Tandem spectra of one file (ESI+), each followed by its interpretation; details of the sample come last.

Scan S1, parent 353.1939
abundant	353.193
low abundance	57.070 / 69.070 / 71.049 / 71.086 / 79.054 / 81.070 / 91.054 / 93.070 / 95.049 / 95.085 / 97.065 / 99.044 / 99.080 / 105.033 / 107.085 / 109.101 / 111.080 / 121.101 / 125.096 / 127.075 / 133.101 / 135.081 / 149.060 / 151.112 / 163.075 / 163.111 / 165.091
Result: Small ions: 135.081 C9H11O+, 133.101 C10H13+, 121.101 C9H13+, 109.101 C8H13+, 107.085 C8H11+, 95.085 C7H11+, 93.070 C7H9+, 91.054 C7H7+, 81.070 C6H9+, 79.054 C6H7+, 71.086 C5H11+, 71.049 C4H7O+, 69.070 C5H9+, 57.070 C4H9+. Possible markers: 91.054 (benzyl or tropylium). Ranked ion formulas (unconfirmed): C19H29O6+ (score 0.38, explains 100%). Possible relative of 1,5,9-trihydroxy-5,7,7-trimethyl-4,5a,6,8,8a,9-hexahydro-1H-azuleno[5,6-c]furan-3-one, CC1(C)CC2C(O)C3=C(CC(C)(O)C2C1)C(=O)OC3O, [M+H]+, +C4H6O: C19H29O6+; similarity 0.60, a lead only. Retention 301 s.

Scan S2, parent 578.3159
abundant	83.086 [C6H11+] / 125.096 [C8H13O+] / 143.070 [C7H11O3+] / 175.097 [C8H15O4+] / 189.112 [C9H17O4+] / 199.097 [C10H15O4+] / 213.112 [C11H17O4+] / 227.128 [C12H19O4+] / 373.185 [C18H29O8+]
less abundant	55.055 [C4H7+] / 59.050 [C3H7O+] / 69.070 [C5H9+] / 97.101 [C7H13+] / 111.080 [C7H11O+] / 125.060 [C7H9O2+] / 139.075 [C8H11O2+] / 153.091 [C9H13O2+] / 157.086 [C8H13O3+] / 201.127 [C14H17O+] / 231.123 [C11H19O5+] / 369.190 [C19H29O7+] / 383.206 [C20H31O7+ (loss of C7H17NO5)] / 387.202 [C19H31O8+ (loss of C8H17NO4)] / 401.217 [C20H33O8+ (loss of C7H15NO4)] / 525.269 [C27H41O10+ (loss of 2 H2O + NH3)] / 543.280 [C27H43O11+ (loss of H2O + NH3)]
low abundance	67.055 [C5H7+] / 245.138 [C12H21O5+]
Result: Best ion formula, uncertain: C27H48NO12+. Retention 301 s.

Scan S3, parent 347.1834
abundant	97.101 [C7H13+] / 125.096 [C8H13O+] / 189.112 [C9H17O4+ (loss of C9H11NaO)] / 347.183 [C18H28NaO5+ precursor]
less abundant	55.055 [C4H7+] / 81.070 [C6H9+] / 83.086 [C6H11+] / 95.085 [C7H11+] / 107.085 [C8H11+] / 143.107 [C8H15O2+] / 171.102 [C9H15O3+ (loss of C9H13NaO2)] / 313.199
low abundance	67.054 [C5H7+] / 69.070 [C5H9+] / 79.054 [C6H7+] / 93.070 [C7H9+] / 109.101 [C8H13+] / 121.101 [C9H13+] / 135.080 [C9H11O+] / 139.112 [C9H15O+] / 149.060 [C9H9O2+ (loss of C9H19NaO3)] / 149.096 [C10H13O+ (loss of C8H15NaO4)] / 153.091 [C9H13O2+ (loss of C9H15NaO3)]
Result: Best ion formula, uncertain: C18H28NaO5+. A better scan would help confirm this. Retention 302 s.

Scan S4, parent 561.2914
abundant	83.086 [C6H11+] / 97.101 [C7H13+] / 125.096 [C8H13O+] / 143.070 [C7H11O3+] / 175.097 [C8H15O4+] / 189.112 [C9H17O4+] / 199.096 [C10H15O4+] / 213.112 [C11H17O4+] / 227.128 [C12H19O4+]
less abundant	55.055 [C4H7+] / 59.050 [C3H7O+] / 67.055 [C5H7+] / 69.070 [C5H9+] / 81.070 [C6H9+] / 83.049 [C5H7O+] / 95.086 [C7H11+] / 97.065 [C6H9O+] / 107.085 [C8H11+] / 111.080 [C7H11O+] / 125.060 [C7H9O2+] / 135.080 [C9H11O+] / 139.075 [C8H11O2+] / 153.091 [C9H13O2+] / 157.086 [C8H13O3+] / 373.185 [C18H29O8+ (loss of C9H16O4)] / 383.207 [C20H31O7+ (loss of C7H14O5)] / 387.202 [C19H31O8+ (loss of C8H14O4)] / 401.217 [C20H33O8+ (loss of C7H12O4)]
Result: Best ion formula, uncertain: C27H45O12+. Retention 302 s.

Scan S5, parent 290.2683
abundant	242.248 [C15H32NO+ (loss of CH4O2)] / 290.269 [C16H36NO3+ precursor]
less abundant	69.070 [C5H9+] / 81.070 [C6H9+] / 93.070 [C7H9+ (loss of C9H27NO3)] / 95.085 [C7H11+ (loss of C9H25NO3)] / 122.081 [C4H12NO3+ (loss of C12H24)]
low abundance	57.070 [C4H9+] / 67.055 [C5H7+] / 71.086 [C5H11+] / 74.060 [C3H8NO+] / 85.065 [C5H9O+] / 88.076 [C4H10NO+] / 97.101 [C7H13+ (loss of C9H23NO3)] / 99.080 [C6H11O+ (loss of C10H25NO2)] / 107.086 [C8H11+ (loss of C8H25NO3)] / 109.065 [C7H9O+ (loss of C9H27NO2)] / 109.101 [C8H13+ (loss of C8H23NO3)] / 119.085 [C9H11+ (loss of C7H25NO3)] / 121.101 [C9H13+ (loss of C7H23NO3)] / 131.086 / 133.100 [C10H13+ (loss of C6H23NO3)] / 135.080 / 163.075 / 163.112 / 185.049 / 203.059 / 273.185
Result: Ion C16H36NO3+, likely [M+H]+ of C16H35NO3; structure open. Likely class: Organonitrogen compounds. A better scan would help confirm this. Retention 302 s.
Ranked candidates for C16H35NO3 [M+H]+: N,N-bis(2-hydroxyethyl)dodecan-1-amine oxide, CCCCCCCCCCCC[N+]([O-])(CCO)CCO 44%; not listed 56%

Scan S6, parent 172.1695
abundant	172.170 [C10H22NO+ precursor]
less abundant	88.076 [C4H10NO+ (piece *CCCC(N)=O)] / 102.091 [C5H12NO+ (piece *CCCCC(N)=O)] / 122.019 / 150.014
low abundance	55.055 [C4H7+ (loss of C6H15NO)] / 57.070 [C4H9+ (piece *CCCC)] / 67.055 [C5H7+ (loss of C5H15NO)] / 69.070 [C5H9+ (loss of C5H13NO)] / 71.013 / 71.049 [C4H7O+ (loss of C6H15N)] / 71.086 [C5H11+ (piece *CCCCC)] / 72.045 [C3H6NO+ (loss of C7H16)] / 74.060 [C3H8NO+ (loss of C7H14)] / 81.070 [C6H9+ (loss of C4H13NO)] / 89.023 / 89.071 / 95.086 [C7H11+ (loss of C3H11NO)] / 99.003 / 107.950 / 109.101 [C8H13+ (loss of C2H9NO)] / 116.107 [C6H14NO+ (piece *CCCCCC(N)=O)] / 125.961 / 130.967 / 131.930 / 132.004 / 148.977 / 149.941
Result: [M+H]+ of C10H21NO, probably Decanamide, CCCCCCCCCC(N)=O. Retention 304 s.
Ranked candidates for C10H21NO [M+H]+: Decanamide, CCCCCCCCCC(N)=O 71%; not listed 29%

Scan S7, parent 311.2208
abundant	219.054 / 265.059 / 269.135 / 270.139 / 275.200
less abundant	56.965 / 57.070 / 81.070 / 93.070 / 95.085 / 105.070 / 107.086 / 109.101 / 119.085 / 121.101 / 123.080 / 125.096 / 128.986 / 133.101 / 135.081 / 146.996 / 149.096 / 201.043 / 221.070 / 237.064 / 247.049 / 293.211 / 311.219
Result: The ion is C18H31O4+. Some main peaks are unassigned, so the spectrum may be mixed. Retention 304 s.

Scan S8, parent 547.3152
abundant	83.086 [C6H11+] / 97.101 [C7H13+] / 111.080 [C7H11O+] / 125.096 [C8H13O+] / 157.086 [C8H13O3+] / 175.097 [C8H15O4+] / 189.112 [C9H17O4+] / 213.112 [C11H17O4+] / 227.128 [C12H19O4+] / 355.212 [C19H31O6+ (loss of C8H16O5)] / 373.222 [C19H33O7+ (loss of C8H14O4)]
less abundant	55.055 [C4H7+] / 69.070 [C5H9+] / 95.085 [C7H11+] / 107.086 [C8H11+] / 129.091 [C7H13O2+] / 139.075 [C8H11O2+] / 231.123 [C11H19O5+] / 245.138 [C12H21O5+] / 341.197 [C18H29O6+] / 387.199 [C19H31O8+ (loss of C8H16O3)] / 401.216 [C20H33O8+ (loss of C7H14O3)] / 511.289 [C27H43O9+ (loss of 2 H2O)]
low abundance	67.055 [C5H7+] / 79.054 [C6H7+] / 93.070 [C7H9+] / 359.207 [C18H31O7+ (loss of C9H16O4)] / 529.302 [C27H45O10+ (loss of H2O)]
Result: Best ion formula, uncertain: C27H47O11+. Retention 305 s.

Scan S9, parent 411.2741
abundant	81.070 [C6H9+] / 95.086 [C7H11+] / 99.044 [C5H7O2+] / 107.085 [C8H11+] / 109.101 [C8H13+] / 125.096 [C8H13O+] / 183.138 [C11H19O2+] / 205.123 [C13H17O2+] / 223.133 [C13H19O3+ (loss of C10H20O3)] / 371.212 / 375.252 [C23H35O4+ (loss of 2 H2O)] / 389.221
less abundant	67.055 [C5H7+] / 69.070 [C5H9+] / 71.049 [C4H7O+] / 83.086 [C6H11+] / 89.060 / 93.070 [C7H9+] / 109.065 [C7H9O+] / 119.086 [C9H11+] / 121.101 [C9H13+] / 127.112 [C8H15O+] / 137.096 [C9H13O+] / 163.112 [C11H15O+] / 165.128 [C11H17O+] / 195.123 [C8H19O5+] / 393.264 [C23H37O5+ (loss of H2O)] / 411.273 [C23H39O6+ precursor]
Result: Ion C23H39O6+, likely [M+H]+ of C23H38O6; structure open. Retention 306 s.

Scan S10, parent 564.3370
abundant	83.086 [C6H11+] / 97.101 [C7H13+] / 125.096 [C8H13O+] / 143.070 [C7H11O3+] / 189.112 [C9H17O4+] / 199.097 [C10H15O4+] / 227.128 [C12H19O4+] / 245.138 [C12H21O5+] / 341.196 [C18H29O6+] / 359.207 [C18H31O7+] / 369.228 [C20H33O6+ (loss of C7H17NO5)]
less abundant	55.055 [C4H7+] / 69.070 [C5H9+] / 107.085 [C8H11+] / 111.080 [C7H11O+] / 115.075 [C6H11O2+] / 125.060 [C7H9O2+] / 143.107 [C8H15O2+] / 161.081 [C7H13O4+] / 171.101 [C9H15O3+] / 175.097 [C8H15O4+] / 213.112 [C11H17O4+] / 217.108 [C10H17O5+] / 387.201 [C19H31O8+ (loss of C8H19NO3)] / 387.239 [C20H35O7+ (loss of C7H15NO4)] / 415.234 [C21H35O8+ (loss of C6H15NO3)] / 511.290 [C27H43O9+ (loss of 2 H2O + NH3)] / 529.300 [C27H45O10+ (loss of H2O + NH3)]
Result: Best ion formula, uncertain: C27H50NO11+. Retention 306 s.

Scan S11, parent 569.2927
abundant	569.291 [C27H46NaO11+ precursor]
less abundant	97.101 [C7H13+] / 125.096 [C8H13O+] / 211.095 [C9H16NaO4+] / 227.128 [C12H19O4+] / 381.188 [C18H30NaO7+ (loss of C9H16O4)] / 409.227
low abundance	55.055 [C4H7+] / 69.070 [C5H9+] / 81.070 [C6H9+] / 83.049 [C5H7O+] / 83.086 [C6H11+] / 93.070 [C7H9+] / 95.085 [C7H11+] / 99.044 [C5H7O2+] / 107.086 [C8H11+] / 109.101 [C8H13+] / 111.080 [C7H11O+] / 123.080 [C8H11O+] / 143.070 [C7H11O3+] / 153.091 [C9H13O2+] / 165.092 [C10H13O2+] / 183.062 [C7H12NaO4+] / 183.100 [C8H16NaO3+] / 189.112 [C9H17O4+] / 199.097 [C10H15O4+] / 245.138 [C12H21O5+] / 409.175
Result: Best ion formula, uncertain: C27H46NaO11+. Retention 307 s.

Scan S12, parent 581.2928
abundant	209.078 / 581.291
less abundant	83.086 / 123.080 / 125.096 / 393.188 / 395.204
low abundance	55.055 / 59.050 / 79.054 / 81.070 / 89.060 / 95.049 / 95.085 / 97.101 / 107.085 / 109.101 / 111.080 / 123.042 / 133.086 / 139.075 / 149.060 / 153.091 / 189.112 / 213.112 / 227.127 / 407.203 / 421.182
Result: Small ions: 107.085 C8H11+, 97.101 C7H13+, 95.085 C7H11+, 89.060 C4H9O2+, 83.086 C6H11+, 81.070 C6H9+, 55.055 C4H7+. Ranked ion formulas (unconfirmed): C28H46NaO11+ (score 0.18, explains 100%). Retention 307 s.

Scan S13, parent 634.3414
abundant	125.096 [C8H13O+] / 139.075 [C8H11O2+] / 167.070 [C9H11O3+] / 189.112 [C9H17O4+] / 227.128 [C12H19O4+] / 411.201 [C21H31O8+]
less abundant	93.070 [C7H9+] / 97.101 [C7H13+] / 107.085 [C8H11+] / 111.080 [C7H11O+] / 245.138 [C12H21O5+] / 397.222 [C21H33O7+] / 415.233 [C21H35O8+] / 429.211 [C21H33O9+]
low abundance	55.055 [C4H7+] / 81.070 [C6H9+] / 83.086 [C6H11+] / 171.102 [C9H15O3+] / 228.132 / 241.106 [C12H17O5+] / 393.192 / 581.300
Result: Best ion formula, uncertain: C30H52NO13+. Retention 308 s.

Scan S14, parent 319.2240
abundant	319.224 [C18H32NaO3+ precursor]
less abundant	81.070 [C6H9+] / 95.085 [C7H11+] / 277.140
low abundance	55.055 [C4H7+] / 59.050 [C3H7O+] / 67.055 [C5H7+] / 69.070 [C5H9+] / 83.086 [C6H11+] / 93.070 [C7H9+] / 95.049 [C6H7O+] / 97.065 [C6H9O+] / 97.101 [C7H13+] / 105.070 [C8H9+] / 107.085 [C8H11+] / 109.065 [C7H9O+] / 109.101 [C8H13+] / 121.101 [C9H13+ (loss of C9H19NaO3)] / 123.080 [C8H11O+ (loss of C10H21NaO2)] / 123.117 [C9H15+ (loss of C9H17NaO3)] / 127.112 [C8H15O+ (loss of C10H17NaO2)] / 135.080 [C9H11O+ (loss of C9H21NaO2)] / 145.101 [C11H13+ (loss of C7H19NaO3)] / 149.096 [C10H13O+ (loss of C8H19NaO2)] / 197.081 / 278.144 / 301.179 / 302.175
Result: The ion is C18H32NaO3+. Another ion of the same compound would help confirm this. Retention 309 s.

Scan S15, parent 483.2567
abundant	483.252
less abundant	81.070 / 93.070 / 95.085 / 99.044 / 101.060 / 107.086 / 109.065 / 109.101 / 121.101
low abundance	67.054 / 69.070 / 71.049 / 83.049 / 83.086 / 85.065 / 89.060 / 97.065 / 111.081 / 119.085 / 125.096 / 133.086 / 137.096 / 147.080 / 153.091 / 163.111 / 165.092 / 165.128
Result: Small ions: 165.128 C11H17O+, 137.096 C9H13O+, 125.096 C8H13O+, 121.101 C9H13+, 119.085 C9H11+, 109.101 C8H13+, 109.065 C7H9O+, 107.086 C8H11+, 95.085 C7H11+, 93.070 C7H9+, 89.060 C4H9O2+, 83.086 C6H11+, 83.049 C5H7O+, 81.070 C6H9+, 71.049 C4H7O+, 69.070 C5H9+, 67.054 C5H7+. Possible markers: 89.060 (polyethylene glycol unit). Retention 309 s.

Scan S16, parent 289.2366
abundant	69.070 [C5H9+] / 81.070 [C6H9+] / 83.086 [C6H11+] / 95.086 [C7H11+ (loss of C9H22O4)] / 97.101 [C7H13+ (loss of C9H20O4)] / 109.101 [C8H13+ (loss of C8H20O4)] / 119.086 [C9H11+ (loss of C7H22O4)] / 133.101 [C10H13+ (loss of C6H20O4)] / 147.117 [C11H15+ (loss of C5H18O4)] / 217.195 [C16H25+ (loss of H8O4)] / 235.206 [C16H27O+ (loss of 3 H2O)]
less abundant	55.055 [C4H7+] / 57.070 [C4H9+] / 67.055 [C5H7+] / 71.086 [C5H11+] / 91.054 [C7H7+ (loss of C9H26O4)] / 93.070 [C7H9+ (loss of C9H24O4)] / 105.070 [C8H9+ (loss of C8H24O4)] / 107.086 [C8H11+ (loss of C8H22O4)] / 111.117 [C8H15+ (loss of C8H18O4)] / 121.101 [C9H13+ (loss of C7H20O4)] / 123.117 [C9H15+ (loss of C7H18O4)] / 135.117 [C10H15+ (loss of C6H18O4)] / 137.096 [C9H13O+ (loss of C7H20O3)] / 151.112 [C10H15O+ (loss of C6H18O3)] / 151.148 [C11H19+ (loss of C5H14O4)] / 161.132 / 193.195 [C14H25+ (loss of C2H8O4)]
Result: Ion C16H33O4+, likely [M+H]+ of C16H32O4; structure open. Retention 310 s.
Ranked candidates for C16H32O4 [M+H]+: 10,16-dihydroxyhexadecanoic acid, O=C(O)CCCCCCCCC(O)CCCCCCO 13%; 9,16-dihydroxy-palmitic acid, O=C(O)CCCCCCCC(O)CCCCCCCO 5%; 11,16-dihydroxyhexadecanoic acid, O=C(O)CCCCCCCCCC(O)CCCCCO 3%; not listed 79%

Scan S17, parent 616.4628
abundant	59.050 [C3H7O+] / 117.091 [C6H13O2+]
less abundant	175.133 [C9H19O3+]
low abundance	57.034 [C3H5O+] / 115.075 [C6H11O2+] / 233.175 [C12H25O4+]
Result: [M+NH4]+ of C30H62O11, probably PPG (10), CC(O)COC(C)COC(C)COC(C)COC(C)COC(C)COC(C)COC(C)COC(C)COC(C)CO. Likely class: Organooxygen compounds. Retention 310 s.
Ranked candidates for C30H62O11 [M+NH4]+: PPG (10), CC(O)COC(C)COC(C)COC(C)COC(C)COC(C)COC(C)COC(C)COC(C)COC(C)CO 81%; CC(O)COC(C)COC(C)COC(C)COC(C)COCC(C)OCC(C)OCC(C)OCC(C)OCC(C)O 6%; not listed 13%

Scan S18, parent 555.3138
abundant	555.314 [C27H48NaO10+ precursor]
less abundant	83.086 [C6H11+] / 97.101 [C7H13+] / 125.096 [C8H13O+] / 367.209 [C18H32NaO6+ (loss of C9H16O4)] / 395.204 [C19H32NaO7+ (loss of C8H16O3)]
low abundance	55.055 [C4H7+] / 67.055 [C5H7+] / 69.070 [C5H9+] / 79.055 [C6H7+] / 81.070 [C6H9+] / 93.070 [C7H9+] / 95.085 [C7H11+] / 107.086 [C8H11+] / 109.101 [C8H13+] / 111.081 [C7H11O+] / 123.081 [C8H11O+] / 143.106 [C8H15O2+] / 169.083 [C7H14NaO3+] / 183.099 [C8H16NaO3+] / 189.112 [C9H17O4+] / 197.078 [C8H14NaO4+] / 211.094 [C9H16NaO4+] / 213.112 [C11H17O4+] / 217.143 [C11H21O4+] / 227.128 [C12H19O4+] / 381.224 [C19H34NaO6+ (loss of C8H14O4)] / 409.219 [C20H34NaO7+ (loss of C7H14O3)]
Result: Best ion formula, uncertain: C27H48NaO10+. Retention 310 s.

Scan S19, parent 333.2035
abundant	81.070 [C6H9+] / 95.085 [C7H11+] / 333.203 [C18H30NaO4+ precursor]
less abundant	57.070 [C4H9+] / 67.055 [C5H7+] / 69.070 [C5H9+] / 71.086 [C5H11+] / 83.086 [C6H11+] / 93.070 [C7H9+] / 107.085 [C8H11+] / 109.101 [C8H13+] / 121.101 [C9H13+] / 125.096 [C8H13O+] / 141.127 [C9H17O+ (loss of C9H13NaO3)] / 173.118 [C9H17O3+ (loss of C9H13NaO)] / 279.231
low abundance	55.055 [C4H7+] / 79.054 [C6H7+] / 97.101 [C7H13+] / 111.081 [C7H11O+] / 123.117 [C9H15+] / 135.117 [C10H15+ (loss of C8H15NaO4)] / 139.112 [C9H15O+ (loss of C9H15NaO3)] / 155.143 [C10H19O+ (loss of C8H11NaO3)] / 159.101 [C8H15O3+ (loss of C10H15NaO)] / 189.112 [C9H17O4+ (loss of C9H13Na)] / 251.237 / 261.221
Result: Best ion formula, uncertain: C18H30NaO4+. Retention 310 s.

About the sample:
Species: Homo sapiens
MS platform: Q Exactive
Sample: dose: 1 mg feces; method: C18 RP-UHPLC Q Exactive positive; material: feces
Project: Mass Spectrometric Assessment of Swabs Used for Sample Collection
